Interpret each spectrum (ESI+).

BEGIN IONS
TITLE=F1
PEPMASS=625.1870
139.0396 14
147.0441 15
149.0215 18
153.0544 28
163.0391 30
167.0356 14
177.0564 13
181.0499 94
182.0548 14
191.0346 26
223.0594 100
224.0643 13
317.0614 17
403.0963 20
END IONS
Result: Ranked ion formulas (unconfirmed): C22H33N4O17+ (score 0.10, explains 100%). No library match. tR 4.7 min.

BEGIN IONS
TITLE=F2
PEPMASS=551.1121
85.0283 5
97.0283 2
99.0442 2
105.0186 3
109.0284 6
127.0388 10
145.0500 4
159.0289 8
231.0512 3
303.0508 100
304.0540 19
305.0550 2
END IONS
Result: Ranked ion formulas (unconfirmed): C21H29O13P2+ (score 0.40, explains 100%). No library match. tR 4.6 min.

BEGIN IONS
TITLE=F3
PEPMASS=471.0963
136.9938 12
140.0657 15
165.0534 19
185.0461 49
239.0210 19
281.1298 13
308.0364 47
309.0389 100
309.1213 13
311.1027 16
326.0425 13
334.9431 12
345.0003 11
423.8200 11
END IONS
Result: Tentative composition C21H20NaO11+. This scan alone may not settle the call. (p = 0.59). tR 4.8 min.
Fragment ions: 165.0534 = C7H10NaO3+; 185.0461 = C8H9O5+; 239.0210 = C10H7O7+

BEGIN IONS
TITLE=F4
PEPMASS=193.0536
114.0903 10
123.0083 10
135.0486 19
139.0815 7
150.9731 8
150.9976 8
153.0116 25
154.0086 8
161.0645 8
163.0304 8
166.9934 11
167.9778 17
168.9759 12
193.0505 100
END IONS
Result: Formula: undetermined. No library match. tR 3.1 min.

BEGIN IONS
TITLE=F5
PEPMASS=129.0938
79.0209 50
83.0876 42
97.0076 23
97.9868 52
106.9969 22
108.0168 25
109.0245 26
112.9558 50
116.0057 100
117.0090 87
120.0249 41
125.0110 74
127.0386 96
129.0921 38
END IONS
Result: Losses from the precursor: CH2O2 to 83.0876. Formula: undetermined. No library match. tR 3.9 min.

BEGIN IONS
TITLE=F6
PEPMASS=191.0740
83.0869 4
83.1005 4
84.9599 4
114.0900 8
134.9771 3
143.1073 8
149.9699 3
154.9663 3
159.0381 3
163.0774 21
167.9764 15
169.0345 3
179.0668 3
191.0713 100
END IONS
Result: Losses from the precursor: CO to 163.0774. By mass alone: 83.0869 C6H11+. Formula: undetermined. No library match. tR 5.4 min.

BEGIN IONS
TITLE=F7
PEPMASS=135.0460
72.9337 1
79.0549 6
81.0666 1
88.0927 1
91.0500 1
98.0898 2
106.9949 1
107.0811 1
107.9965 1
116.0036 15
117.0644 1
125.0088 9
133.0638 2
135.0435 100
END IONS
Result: By mass alone: 79.0549 C6H7+. Formula: undetermined. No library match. tR 3.6 min.

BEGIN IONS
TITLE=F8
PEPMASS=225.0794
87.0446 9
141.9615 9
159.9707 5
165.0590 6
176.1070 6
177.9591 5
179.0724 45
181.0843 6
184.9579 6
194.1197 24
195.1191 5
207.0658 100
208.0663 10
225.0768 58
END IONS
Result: Losses from the precursor: CH2O2 to 179.0724. By mass alone: 87.0446 C4H7O2+. Formula: undetermined. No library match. tR 5.3 min.

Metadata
MS platform: Maxis II HD Bruker q-TOF
Study design: A spectral library dataset of NIH natural products plate 15 acquired with different MS/MS precursor filtering (isolation) windows from 0.5 to 10 Da. The design tests how window width affects acquisition; blanks are included.
Sample: material: NIH natural products library plate 15; method: filtering window 4 Da
Title: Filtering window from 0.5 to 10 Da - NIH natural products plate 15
Tags: Spectral libraries, Filtering windows, NIH
